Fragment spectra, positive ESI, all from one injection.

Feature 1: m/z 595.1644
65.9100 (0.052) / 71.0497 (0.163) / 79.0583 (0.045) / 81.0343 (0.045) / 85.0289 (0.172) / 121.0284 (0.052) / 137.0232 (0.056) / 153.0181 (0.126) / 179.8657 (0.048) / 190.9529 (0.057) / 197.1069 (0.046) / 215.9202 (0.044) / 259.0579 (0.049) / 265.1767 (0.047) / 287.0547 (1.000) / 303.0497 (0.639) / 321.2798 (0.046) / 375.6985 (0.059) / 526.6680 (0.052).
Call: Composition C27H31O15+; not identified further. Confidence 1.00. Eluted at 480 s.
Peak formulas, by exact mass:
- 71.0497 = C4H7O+
- 81.0343 = C5H5O+
- 85.0289 = C4H5O2+
- 121.0284 = C7H5O2+
- 137.0232 = C7H5O3+
- 153.0181 = C7H5O4+
- 303.0497 = C15H11O7+

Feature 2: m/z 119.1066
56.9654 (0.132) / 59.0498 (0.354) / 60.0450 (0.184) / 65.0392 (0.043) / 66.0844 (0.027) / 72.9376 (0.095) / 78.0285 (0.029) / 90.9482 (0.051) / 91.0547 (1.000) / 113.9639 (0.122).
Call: Best ion formula, uncertain: C6H15O2+. Much of the strong signal is not assigned to this ion. Eluted at 352 s.

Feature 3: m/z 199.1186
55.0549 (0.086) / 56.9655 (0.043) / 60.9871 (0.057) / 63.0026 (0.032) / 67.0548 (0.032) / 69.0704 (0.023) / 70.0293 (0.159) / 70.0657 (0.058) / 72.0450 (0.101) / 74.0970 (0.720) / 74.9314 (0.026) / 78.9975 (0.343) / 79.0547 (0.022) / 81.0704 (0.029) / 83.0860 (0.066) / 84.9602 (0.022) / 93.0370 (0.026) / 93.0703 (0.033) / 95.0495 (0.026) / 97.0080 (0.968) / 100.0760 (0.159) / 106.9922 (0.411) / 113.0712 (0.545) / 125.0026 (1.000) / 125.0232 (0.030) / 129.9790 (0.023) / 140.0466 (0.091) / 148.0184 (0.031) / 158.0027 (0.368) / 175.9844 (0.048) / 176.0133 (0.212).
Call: C8H15N4O2+; most likely C8H14N4O2 as [M+H]+. No structure assigned. Much of the strong signal is not assigned to this ion. Eluted at 384 s.

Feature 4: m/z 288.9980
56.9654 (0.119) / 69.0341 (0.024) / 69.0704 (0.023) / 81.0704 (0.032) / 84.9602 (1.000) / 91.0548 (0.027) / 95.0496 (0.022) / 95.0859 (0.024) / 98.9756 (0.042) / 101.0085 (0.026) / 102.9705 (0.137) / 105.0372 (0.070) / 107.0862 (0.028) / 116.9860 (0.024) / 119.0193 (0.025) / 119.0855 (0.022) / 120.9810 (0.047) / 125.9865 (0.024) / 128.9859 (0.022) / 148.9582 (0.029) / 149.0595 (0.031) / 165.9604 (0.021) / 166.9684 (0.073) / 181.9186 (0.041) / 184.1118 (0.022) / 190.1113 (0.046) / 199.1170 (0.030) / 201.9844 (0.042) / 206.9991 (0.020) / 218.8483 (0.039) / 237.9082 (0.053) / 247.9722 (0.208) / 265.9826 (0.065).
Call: Reads as inorganic or metal-containing ion. Confidence 0.80. Eluted at 512 s.

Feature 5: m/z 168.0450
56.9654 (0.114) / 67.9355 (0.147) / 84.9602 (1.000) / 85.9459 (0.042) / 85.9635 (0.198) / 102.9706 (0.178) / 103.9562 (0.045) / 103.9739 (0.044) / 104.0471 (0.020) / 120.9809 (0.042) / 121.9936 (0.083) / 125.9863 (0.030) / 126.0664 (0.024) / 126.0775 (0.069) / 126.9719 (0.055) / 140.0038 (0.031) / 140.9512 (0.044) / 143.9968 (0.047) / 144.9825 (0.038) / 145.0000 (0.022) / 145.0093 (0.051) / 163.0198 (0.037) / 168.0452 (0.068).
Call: Best ion formula, uncertain: C6H11NNaOS+. Confidence 0.67. Eluted at 464 s.
Chance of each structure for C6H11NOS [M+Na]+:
- 5-methylsulfinylpentyl nitrile, C[S+]([O-])CCCCC#N 0.42
- none of these 0.58

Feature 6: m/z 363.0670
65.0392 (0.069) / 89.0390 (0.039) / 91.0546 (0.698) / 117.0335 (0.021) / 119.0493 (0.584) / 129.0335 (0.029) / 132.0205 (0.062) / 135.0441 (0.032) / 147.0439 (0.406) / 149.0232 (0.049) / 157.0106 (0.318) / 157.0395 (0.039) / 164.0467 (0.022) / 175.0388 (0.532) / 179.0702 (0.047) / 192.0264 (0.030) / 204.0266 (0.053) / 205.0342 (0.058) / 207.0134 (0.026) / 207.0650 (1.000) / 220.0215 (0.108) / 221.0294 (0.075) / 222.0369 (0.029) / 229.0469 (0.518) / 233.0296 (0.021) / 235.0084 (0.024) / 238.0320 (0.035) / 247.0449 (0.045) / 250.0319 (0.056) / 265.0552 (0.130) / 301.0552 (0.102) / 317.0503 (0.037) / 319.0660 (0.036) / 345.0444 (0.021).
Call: [M+Na]+ of C15H16O9, probably Sinapoyl malate, COc1cc(C=CC(=O)OC(CC(=O)O)C(=O)O)cc(OC)c1O. Class: Cinnamic acids and derivatives. Confidence 0.70. Eluted at 529 s.
Chance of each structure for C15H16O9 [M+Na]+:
- Sinapoyl malate, COc1cc(C=CC(=O)OC(CC(=O)O)C(=O)O)cc(OC)c1O 0.70
- none of these 0.30
Peak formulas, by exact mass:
- 65.0392 = C5H5+
- 91.0546 = C7H7+ benzyl/tropylium
- 119.0493 = C8H7O+
- 147.0439 = C9H7O2+ coumaroyl acylium
- 149.0232 = C8H5O3+
- 157.0106 = C4H6NaO5+
- 175.0388 = C10H7O3+
- 179.0702 = C10H11O3+ (*C=Cc1cc(OC)c(O)c(OC)c1)
- 205.0342 = C7H9O7+
- 207.0650 = C11H11O4+ (*C(=O)C=Cc1cc(OC)c(O)c(OC)c1)
- 220.0215 = C7H8O8+•
- 221.0294 = C7H9O8+
- 229.0469 = C11H10NaO4+
- 247.0449 = C9H11O8+
- 265.0552 = C9H13O9+
- 301.0552 = C12H13O9+

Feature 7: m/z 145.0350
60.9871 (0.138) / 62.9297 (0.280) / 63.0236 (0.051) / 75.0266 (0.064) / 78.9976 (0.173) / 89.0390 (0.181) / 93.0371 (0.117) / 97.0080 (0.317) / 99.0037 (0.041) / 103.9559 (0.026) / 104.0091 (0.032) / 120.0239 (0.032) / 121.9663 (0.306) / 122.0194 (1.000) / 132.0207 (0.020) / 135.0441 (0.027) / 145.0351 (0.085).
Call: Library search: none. No confident formula. Eluted at 533 s.

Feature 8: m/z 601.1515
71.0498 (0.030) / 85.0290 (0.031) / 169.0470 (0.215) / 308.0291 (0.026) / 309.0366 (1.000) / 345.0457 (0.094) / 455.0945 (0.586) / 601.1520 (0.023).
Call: Composition C27H30NaO14+; not identified further. Eluted at 494 s.

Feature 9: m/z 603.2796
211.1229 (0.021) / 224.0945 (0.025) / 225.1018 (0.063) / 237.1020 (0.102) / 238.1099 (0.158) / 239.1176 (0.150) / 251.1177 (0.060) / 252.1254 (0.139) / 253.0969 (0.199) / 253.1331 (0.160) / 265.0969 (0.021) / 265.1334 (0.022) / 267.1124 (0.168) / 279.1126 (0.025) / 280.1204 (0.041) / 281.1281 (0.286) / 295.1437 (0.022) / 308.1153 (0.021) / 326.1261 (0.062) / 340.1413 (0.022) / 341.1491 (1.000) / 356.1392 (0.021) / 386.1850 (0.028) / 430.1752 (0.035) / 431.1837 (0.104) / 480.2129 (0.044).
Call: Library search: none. No confident formula. Eluted at 549 s.

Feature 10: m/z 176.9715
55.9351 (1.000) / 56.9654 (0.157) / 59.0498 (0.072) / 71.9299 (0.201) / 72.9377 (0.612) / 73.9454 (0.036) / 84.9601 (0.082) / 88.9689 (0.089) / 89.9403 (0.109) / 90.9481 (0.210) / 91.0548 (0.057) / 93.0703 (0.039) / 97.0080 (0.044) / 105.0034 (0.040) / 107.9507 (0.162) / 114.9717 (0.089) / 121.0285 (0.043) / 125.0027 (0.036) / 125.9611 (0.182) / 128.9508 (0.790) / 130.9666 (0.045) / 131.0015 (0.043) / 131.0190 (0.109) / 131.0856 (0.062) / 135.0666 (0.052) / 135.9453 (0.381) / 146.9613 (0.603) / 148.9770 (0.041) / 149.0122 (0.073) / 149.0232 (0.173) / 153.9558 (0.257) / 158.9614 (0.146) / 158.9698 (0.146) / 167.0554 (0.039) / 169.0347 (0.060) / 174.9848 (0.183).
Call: Reads as inorganic or metal-containing ion. Confidence 0.80. Eluted at 282 s.

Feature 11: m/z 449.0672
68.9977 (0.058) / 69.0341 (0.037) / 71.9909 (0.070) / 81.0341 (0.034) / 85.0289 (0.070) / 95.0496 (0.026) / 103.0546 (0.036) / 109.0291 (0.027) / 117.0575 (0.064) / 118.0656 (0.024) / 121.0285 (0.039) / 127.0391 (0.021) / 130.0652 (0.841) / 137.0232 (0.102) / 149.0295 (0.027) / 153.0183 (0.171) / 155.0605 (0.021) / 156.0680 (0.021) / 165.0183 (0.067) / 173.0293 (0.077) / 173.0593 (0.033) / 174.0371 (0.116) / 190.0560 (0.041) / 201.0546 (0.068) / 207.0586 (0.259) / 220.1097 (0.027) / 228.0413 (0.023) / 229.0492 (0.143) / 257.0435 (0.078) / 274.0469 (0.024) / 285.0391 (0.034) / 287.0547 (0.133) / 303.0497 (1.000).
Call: [M+H]+ of C16H20N2O9S2; probably Indolylmethyl glucosinolate, O=S(=O)(O)ON=C(Cc1c[nH]c2ccccc12)SC1OC(CO)C(O)C(O)C1O or a near isomer. Confidence 0.83. Eluted at 455 s.
Chance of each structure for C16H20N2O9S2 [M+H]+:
- Indolylmethyl glucosinolate, O=S(=O)(O)ON=C(Cc1c[nH]c2ccccc12)SC1OC(CO)C(O)C(O)C1O 0.26
- O=S(=O)(O)ON=C(Cc1cc2ccccc2[nH]1)SC1OC(CO)C(O)C(O)C1O 0.06
- none of these 0.68
Peak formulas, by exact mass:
- 68.9977 = C3HO2+
- 71.9909 = C2H2NS+
- 85.0289 = C4H5O2+
- 130.0652 = C9H8N+
- 137.0232 = C7H5O3+
- 153.0183 = C7H5O4+
- 165.0183 = C8H5O4+
- 173.0293 = C3H9O8+
- 174.0371 = C10H8NS+
- 207.0586 = C10H11N2OS+
- 257.0435 = C6H13N2O7S+

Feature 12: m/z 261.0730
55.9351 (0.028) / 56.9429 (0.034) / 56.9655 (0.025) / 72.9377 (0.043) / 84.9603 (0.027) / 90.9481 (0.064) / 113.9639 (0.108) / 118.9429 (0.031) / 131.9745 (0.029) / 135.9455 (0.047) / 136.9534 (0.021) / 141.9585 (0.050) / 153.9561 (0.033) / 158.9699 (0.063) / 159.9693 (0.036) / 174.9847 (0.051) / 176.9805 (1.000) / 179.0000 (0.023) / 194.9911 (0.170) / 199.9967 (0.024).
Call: Reads as inorganic or metal-containing ion. Confidence 0.80. Eluted at 360 s.

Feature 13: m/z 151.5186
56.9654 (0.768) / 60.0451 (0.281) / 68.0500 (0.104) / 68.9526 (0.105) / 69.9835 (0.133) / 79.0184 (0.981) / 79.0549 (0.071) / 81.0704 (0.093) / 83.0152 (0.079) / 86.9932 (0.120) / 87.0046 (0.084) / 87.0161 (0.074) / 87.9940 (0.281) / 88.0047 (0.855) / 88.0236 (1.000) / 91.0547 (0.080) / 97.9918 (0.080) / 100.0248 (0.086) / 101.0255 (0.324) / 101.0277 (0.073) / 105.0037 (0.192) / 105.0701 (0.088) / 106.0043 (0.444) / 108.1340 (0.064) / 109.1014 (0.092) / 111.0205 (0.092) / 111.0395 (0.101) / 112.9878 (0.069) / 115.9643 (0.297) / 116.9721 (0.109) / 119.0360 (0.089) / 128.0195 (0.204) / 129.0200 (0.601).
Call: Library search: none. No confident formula. Eluted at 511 s.

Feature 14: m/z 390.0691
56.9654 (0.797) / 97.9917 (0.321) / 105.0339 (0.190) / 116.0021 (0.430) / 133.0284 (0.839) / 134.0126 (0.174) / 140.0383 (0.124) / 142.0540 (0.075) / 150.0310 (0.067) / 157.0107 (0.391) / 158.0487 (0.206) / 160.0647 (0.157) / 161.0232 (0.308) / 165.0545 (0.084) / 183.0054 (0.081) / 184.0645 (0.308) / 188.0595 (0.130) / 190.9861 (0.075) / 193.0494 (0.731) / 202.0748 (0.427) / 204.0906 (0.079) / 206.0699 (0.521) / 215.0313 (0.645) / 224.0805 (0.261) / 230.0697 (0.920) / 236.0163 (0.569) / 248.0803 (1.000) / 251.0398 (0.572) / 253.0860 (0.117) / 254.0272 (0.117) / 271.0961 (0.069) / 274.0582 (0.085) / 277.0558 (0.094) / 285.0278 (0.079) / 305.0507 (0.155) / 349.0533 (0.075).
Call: Reads as calcium adduct ion (CaC14H19N2O7Na+). Confidence 0.66. Eluted at 488 s.

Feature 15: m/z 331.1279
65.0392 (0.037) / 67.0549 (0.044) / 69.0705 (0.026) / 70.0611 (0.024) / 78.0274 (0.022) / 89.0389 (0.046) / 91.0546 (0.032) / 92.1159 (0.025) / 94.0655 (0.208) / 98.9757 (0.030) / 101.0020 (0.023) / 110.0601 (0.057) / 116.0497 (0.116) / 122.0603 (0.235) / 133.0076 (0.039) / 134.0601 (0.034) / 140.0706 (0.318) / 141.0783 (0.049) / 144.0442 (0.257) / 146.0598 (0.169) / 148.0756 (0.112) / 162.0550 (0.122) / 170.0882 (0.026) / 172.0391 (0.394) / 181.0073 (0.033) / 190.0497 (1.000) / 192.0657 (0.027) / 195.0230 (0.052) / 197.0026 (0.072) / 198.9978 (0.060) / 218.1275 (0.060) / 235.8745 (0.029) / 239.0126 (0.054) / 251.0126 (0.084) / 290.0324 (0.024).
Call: Best ion formula, uncertain: C17H19N2O5+. Confidence 0.51. Eluted at 433 s.
Peak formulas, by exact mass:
- 67.0549 = C5H7+
- 89.0389 = C7H5+
- 94.0655 = C6H8N+
- 110.0601 = C6H8NO+
- 116.0497 = C8H6N+
- 122.0603 = C7H8NO+
- 140.0706 = C7H10NO2+
- 144.0442 = C9H6NO+
- 146.0598 = C9H8NO+
- 148.0756 = C9H10NO+
- 162.0550 = C9H8NO2+
- 172.0391 = C10H6NO2+
- 190.0497 = C10H8NO3+

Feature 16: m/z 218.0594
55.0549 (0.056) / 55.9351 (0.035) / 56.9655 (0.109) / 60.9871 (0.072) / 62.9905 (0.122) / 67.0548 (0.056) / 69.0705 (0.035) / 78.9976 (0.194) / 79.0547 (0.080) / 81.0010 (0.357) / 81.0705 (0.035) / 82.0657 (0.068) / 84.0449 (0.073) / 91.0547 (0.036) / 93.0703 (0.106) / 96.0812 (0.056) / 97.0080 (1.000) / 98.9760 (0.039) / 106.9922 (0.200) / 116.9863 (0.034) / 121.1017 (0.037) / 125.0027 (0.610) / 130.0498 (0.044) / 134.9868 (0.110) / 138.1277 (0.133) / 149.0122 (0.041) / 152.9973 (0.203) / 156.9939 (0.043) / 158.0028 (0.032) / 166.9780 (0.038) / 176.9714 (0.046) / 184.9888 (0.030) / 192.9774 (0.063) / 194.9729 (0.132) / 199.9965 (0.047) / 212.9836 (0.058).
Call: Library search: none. No confident formula. By mass alone: 96.0812 C6H10N+, 93.0703 C7H9+, 84.0449 C4H6NO+, 82.0657 C5H8N+, 79.0547 C6H7+, 67.0548 C5H7+, 55.0549 C4H7+. Eluted at 349 s.

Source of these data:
Species: Arabidopsis thaliana
MS platform: Q Exactive
This injection: time: 1 h after wounding; treatment: wounding; material: leaves; extract: methanol-water (1:1); setting: far-red enriched light; genotype: sulfotransferase 2a mutant; method: C18 reverse phase, positive ESI, Q Exactive
Title: Athaliana WT mutant 0-6h positive mode
MassIVE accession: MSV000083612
